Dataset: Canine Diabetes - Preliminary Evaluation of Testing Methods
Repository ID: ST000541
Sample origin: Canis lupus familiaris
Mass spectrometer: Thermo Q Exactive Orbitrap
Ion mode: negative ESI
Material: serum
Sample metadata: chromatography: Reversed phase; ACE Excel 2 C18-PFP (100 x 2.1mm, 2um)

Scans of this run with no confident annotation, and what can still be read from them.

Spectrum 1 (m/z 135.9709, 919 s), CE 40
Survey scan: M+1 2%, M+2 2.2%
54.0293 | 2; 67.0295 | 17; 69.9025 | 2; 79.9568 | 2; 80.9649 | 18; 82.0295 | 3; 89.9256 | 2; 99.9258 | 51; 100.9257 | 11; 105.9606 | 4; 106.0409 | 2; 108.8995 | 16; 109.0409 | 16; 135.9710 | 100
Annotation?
C2H2NO4S-; most likely C2H3NO4S as [M-H]-. No structure assigned.

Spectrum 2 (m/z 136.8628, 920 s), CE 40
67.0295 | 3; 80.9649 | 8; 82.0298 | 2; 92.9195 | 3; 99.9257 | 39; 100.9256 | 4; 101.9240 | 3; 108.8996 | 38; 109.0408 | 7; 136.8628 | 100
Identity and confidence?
Reads as inorganic or metal-containing ion. (p = 0.80) The spectrum may be mixed.

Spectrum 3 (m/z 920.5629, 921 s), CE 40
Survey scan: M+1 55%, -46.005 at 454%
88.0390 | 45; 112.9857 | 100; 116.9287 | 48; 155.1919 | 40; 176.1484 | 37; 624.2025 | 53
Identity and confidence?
Best ion formula, uncertain: C48H84NNaO12P-. This ion alone may not settle the call. Some main peaks are unassigned, so the spectrum may be mixed.

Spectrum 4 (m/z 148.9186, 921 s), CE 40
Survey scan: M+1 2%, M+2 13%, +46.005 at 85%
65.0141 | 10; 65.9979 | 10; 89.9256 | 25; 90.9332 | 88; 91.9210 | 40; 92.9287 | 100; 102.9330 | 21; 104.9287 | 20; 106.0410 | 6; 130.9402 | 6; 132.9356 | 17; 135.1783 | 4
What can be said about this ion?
Reads as inorganic or metal-containing ion. (p = 0.80)

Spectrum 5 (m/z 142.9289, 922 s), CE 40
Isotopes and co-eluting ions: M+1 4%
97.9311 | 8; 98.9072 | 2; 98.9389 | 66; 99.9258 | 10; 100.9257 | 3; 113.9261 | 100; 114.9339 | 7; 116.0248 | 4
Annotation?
Reads as inorganic or metal-containing ion. (p = 0.80)

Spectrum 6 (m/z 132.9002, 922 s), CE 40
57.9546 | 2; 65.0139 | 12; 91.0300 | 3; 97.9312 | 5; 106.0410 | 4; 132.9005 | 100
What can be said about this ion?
No formula scored well. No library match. The spectrum may be mixed.

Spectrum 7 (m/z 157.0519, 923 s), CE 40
57.9749 | 16; 65.0139 | 23 [C3HN2- loss of C5H4N2]; 89.0242 | 19; 99.9255 | 18; 116.9285 | 21; 130.0413 | 100 [C7H4N3- loss of HCN]; 145.0590 | 15; 157.0518 | 78 [precursor]
Identity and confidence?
Best ion formula, uncertain: C8H5N4-. A better scan would help confirm this. (p = 0.70).
Structure candidates for C8H6N4 [M-H]-, most likely first: [3-(cyanoamino)phenyl]cyanamide, N#CNc1cccc(NC#N)c1, p=6% | [2-(cyanoamino)phenyl]cyanamide, N#CNc1ccccc1NC#N, p=4% | none of these, p=90%

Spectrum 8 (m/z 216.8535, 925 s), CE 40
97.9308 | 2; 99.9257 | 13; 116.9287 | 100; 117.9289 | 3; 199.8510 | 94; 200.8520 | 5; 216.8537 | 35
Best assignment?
Reads as inorganic or metal-containing ion. (p = 0.80)
